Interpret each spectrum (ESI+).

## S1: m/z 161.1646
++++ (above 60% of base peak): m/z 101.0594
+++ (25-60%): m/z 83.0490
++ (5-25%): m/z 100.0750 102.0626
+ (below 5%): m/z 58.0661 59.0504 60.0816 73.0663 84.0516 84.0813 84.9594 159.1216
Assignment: No formula scored well. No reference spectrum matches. Observed at 0.2 min.

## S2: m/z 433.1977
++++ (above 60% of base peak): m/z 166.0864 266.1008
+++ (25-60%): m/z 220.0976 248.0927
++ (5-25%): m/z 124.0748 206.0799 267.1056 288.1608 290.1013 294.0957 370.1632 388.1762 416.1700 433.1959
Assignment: Losses from the precursor: NH3 to 416.1700, CH3NO to 388.1762. Fragments with one fitting formula: 166.0864 C9H12NO2+. No formula scored well. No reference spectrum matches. Observed at 4.5 min.

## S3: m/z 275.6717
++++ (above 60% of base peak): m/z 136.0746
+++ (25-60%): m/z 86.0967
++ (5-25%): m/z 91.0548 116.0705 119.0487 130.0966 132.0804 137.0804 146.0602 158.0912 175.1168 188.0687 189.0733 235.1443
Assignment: No formula scored well. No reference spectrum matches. Observed at 2.4 min.

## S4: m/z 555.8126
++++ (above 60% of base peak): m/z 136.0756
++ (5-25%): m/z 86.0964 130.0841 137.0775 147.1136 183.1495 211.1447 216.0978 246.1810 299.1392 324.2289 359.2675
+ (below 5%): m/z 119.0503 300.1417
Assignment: Fragments with one fitting formula: 136.0756 C8H10NO+, 86.0964 C5H12N+. No formula scored well. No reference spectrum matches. Observed at 3.3 min.

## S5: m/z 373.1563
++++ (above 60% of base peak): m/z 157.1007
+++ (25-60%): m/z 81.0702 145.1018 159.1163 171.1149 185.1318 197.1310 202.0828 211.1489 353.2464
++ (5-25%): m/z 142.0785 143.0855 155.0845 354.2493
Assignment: Fragments with one fitting formula: 159.1163 C12H15+, 157.1007 C12H13+, 143.0855 C11H11+, 81.0702 C6H9+. No formula scored well. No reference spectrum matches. Observed at 4.6 min.

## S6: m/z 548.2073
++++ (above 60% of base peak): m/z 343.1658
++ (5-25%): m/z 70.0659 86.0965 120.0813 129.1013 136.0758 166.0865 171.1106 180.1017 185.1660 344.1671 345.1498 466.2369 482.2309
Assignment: Fragments with one fitting formula: 166.0865 C9H12NO2+, 136.0758 C8H10NO+, 120.0813 C8H10N+, 86.0965 C5H12N+. No formula scored well. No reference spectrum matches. Observed at 3.8 min.

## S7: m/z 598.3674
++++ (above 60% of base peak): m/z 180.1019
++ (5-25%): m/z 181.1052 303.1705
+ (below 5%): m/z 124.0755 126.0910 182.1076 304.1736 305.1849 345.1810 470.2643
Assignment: Ranked ion formulas (unconfirmed): C28H53N3NaO9+ 0.22. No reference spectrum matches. Observed at 5.5 min.

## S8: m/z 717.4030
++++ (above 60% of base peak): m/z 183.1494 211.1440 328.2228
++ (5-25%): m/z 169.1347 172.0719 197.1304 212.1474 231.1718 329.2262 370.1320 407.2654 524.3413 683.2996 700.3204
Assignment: Fragments with one fitting formula: 172.0719 C6H10N3O3+. No formula scored well. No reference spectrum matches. Observed at 4.4 min.

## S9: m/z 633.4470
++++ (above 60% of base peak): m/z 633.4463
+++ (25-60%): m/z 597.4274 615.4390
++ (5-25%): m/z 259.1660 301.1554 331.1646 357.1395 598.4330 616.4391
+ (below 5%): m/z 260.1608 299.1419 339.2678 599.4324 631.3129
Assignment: Ion formula probably C36H61N2O7+. Observed at 5.1 min.
Annotated peaks: m/z 259.1660 C12H23N2O4+ | m/z 299.1419 C22H19O+ | m/z 301.1554 C17H21N2O3+ | m/z 331.1646 C18H23N2O4+ | m/z 339.2678 C24H35O+ | m/z 597.4274 C36H57N2O5+ | m/z 633.4463 C36H61N2O7+ precursor

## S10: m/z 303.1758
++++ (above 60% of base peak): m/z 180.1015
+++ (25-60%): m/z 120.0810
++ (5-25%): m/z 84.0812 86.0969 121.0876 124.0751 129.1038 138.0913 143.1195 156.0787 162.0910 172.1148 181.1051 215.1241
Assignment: Fragments with one fitting formula: 86.0969 C5H12N+, 84.0812 C5H10N+. No formula scored well. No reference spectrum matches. Observed at 3.2 min.

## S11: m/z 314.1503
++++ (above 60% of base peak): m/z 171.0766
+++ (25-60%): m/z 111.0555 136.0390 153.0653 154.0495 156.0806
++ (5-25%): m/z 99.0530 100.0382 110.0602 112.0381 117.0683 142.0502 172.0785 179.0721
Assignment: Ion formula probably C17H20N3O3+. Observed at 4.0 min.
Annotated peaks: m/z 110.0602 C6H8NO+ | m/z 111.0555 C5H7N2O+ | m/z 136.0390 C7H6NO2+ | m/z 142.0502 C6H8NO3+ | m/z 153.0653 C7H9N2O2+ | m/z 154.0495 C7H8NO3+ | m/z 156.0806 C11H10N+ | m/z 171.0766 C7H11N2O3+

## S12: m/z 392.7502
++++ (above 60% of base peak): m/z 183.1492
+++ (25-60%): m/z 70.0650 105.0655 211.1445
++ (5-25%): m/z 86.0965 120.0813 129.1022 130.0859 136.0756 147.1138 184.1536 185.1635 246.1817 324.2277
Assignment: Fragments with one fitting formula: 136.0756 C8H10NO+, 130.0859 C6H12NO2+, 129.1022 C6H13N2O+, 120.0813 C8H10N+, 105.0655 C3H9N2O2+, 86.0965 C5H12N+, 70.0650 C4H8N+. No formula scored well. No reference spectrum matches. Observed at 3.0 min.

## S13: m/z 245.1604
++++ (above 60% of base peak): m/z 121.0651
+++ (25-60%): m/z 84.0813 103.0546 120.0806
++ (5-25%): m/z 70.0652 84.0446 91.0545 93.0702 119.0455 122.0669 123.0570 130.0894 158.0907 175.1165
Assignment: Fragments with one fitting formula: 120.0806 C8H10N+, 84.0813 C5H10N+, 84.0446 C4H6NO+, 70.0652 C4H8N+. Ranked ion formulas (unconfirmed): C10H21N4O3+ 0.35. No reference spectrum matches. Observed at 0.5 min.

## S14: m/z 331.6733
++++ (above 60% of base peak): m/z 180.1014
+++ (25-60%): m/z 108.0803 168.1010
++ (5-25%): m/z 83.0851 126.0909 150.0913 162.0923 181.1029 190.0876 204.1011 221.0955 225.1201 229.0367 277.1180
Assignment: Fragments with one fitting formula: 126.0909 C7H12NO+, 108.0803 C7H10N+, 83.0851 C6H11+. No formula scored well. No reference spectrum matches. Observed at 3.5 min.

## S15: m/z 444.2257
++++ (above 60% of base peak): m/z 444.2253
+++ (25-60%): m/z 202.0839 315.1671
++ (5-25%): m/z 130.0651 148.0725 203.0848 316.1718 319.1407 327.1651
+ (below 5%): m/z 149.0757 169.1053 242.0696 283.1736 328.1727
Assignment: Ion formula probably C25H31N3NaO3+. Observed at 5.2 min.
Annotated peaks: m/z 130.0651 C9H8N+ | m/z 202.0839 C10H13NNaO2+ | m/z 242.0696 C14H9N3Na+ | m/z 315.1671 C16H24N2NaO3+ | m/z 319.1407 C18H20N2NaO2+ | m/z 444.2253 C25H31N3NaO3+ precursor

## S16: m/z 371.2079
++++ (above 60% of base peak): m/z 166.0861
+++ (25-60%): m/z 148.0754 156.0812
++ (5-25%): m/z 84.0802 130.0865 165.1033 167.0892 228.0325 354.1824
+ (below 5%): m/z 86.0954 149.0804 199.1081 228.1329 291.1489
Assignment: Ion formula probably C20H27N4O3+. Observed at 3.5 min.
Annotated peaks: m/z 84.0802 C5H10N+ | m/z 130.0865 C6H12NO2+ | m/z 148.0754 C9H10NO+ | m/z 156.0812 C11H10N+ | m/z 166.0861 C9H12NO2+

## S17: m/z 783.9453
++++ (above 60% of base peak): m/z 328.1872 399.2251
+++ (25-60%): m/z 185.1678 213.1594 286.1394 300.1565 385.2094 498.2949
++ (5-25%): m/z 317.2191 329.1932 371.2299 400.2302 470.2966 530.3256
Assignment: No formula scored well. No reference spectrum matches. Observed at 3.4 min.

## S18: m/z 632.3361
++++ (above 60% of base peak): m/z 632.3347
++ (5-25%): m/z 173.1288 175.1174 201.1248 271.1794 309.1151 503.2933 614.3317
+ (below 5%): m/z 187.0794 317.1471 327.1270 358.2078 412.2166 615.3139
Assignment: Ion formula probably C25H46N9O10+. This scan alone may not settle the call. Observed at 0.6 min.
Annotated peaks: m/z 173.1288 C8H17N2O2+ | m/z 309.1151 C8H17N6O7+ | m/z 317.1471 C13H17N8O2+ | m/z 412.2166 C17H34NO10+ | m/z 503.2933 C20H39N8O7+ | m/z 632.3347 C25H46N9O10+ precursor

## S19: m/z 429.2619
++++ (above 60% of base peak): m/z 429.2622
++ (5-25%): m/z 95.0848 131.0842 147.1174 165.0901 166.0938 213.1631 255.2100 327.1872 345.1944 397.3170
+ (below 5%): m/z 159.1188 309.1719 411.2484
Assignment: Fragments with one fitting formula: 147.1174 C11H15+. No formula scored well. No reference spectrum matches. Observed at 6.8 min.

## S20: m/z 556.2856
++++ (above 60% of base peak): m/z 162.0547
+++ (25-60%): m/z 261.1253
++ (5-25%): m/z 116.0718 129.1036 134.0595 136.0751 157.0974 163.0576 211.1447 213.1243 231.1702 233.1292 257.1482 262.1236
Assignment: Fragments with one fitting formula: 157.0974 C7H13N2O2+. No formula scored well. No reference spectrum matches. Observed at 3.1 min.

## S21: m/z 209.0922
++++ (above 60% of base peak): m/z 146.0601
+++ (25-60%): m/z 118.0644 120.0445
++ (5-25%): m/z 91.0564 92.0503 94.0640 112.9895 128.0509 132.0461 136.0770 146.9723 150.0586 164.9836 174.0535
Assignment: Ion formula probably C10H13N2O3+. Another ion of the same compound would help confirm this. Observed at 0.5 min.
Annotated peaks: m/z 92.0503 C6H6N+ | m/z 118.0644 C8H8N+ | m/z 120.0445 C7H6NO+ | m/z 146.0601 C9H8NO+

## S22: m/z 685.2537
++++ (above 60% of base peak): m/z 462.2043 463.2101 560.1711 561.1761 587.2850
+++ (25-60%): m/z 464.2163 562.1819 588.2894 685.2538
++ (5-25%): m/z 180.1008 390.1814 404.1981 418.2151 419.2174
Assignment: C33H41N4O10S+; most likely C33H40N4O10S as [M+H]+. No structure assigned. Class: Tetrapyrroles and derivatives. Observed at 3.8 min.
Annotated peaks: m/z 390.1814 C23H24N3O3+ | m/z 462.2043 C23H32N3O5S+ | m/z 561.1761 C31H29O10+ | m/z 587.2850 C33H39N4O6+ | m/z 685.2538 C33H41N4O10S+ precursor

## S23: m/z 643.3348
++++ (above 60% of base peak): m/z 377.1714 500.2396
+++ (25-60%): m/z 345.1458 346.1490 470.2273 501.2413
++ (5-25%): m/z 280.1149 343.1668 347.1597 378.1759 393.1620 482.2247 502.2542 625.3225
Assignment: Losses from the precursor: H2O to 625.3225. No formula scored well. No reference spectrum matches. Observed at 4.2 min.

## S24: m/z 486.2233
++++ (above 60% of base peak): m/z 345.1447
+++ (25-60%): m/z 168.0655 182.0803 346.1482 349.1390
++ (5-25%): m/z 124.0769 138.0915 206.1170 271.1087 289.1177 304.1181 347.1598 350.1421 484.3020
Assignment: Fragments with one fitting formula: 168.0655 C8H10NO3+, 138.0915 C8H12NO+. No formula scored well. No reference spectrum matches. Observed at 4.0 min.

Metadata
Sample origin: Acinonyx jubatus
MS platform: maXis
Run details: method: C18 positive ESI maXis; material: feces; time: Day 7; treatment: diet change to new meat diet; health: healthy
Title: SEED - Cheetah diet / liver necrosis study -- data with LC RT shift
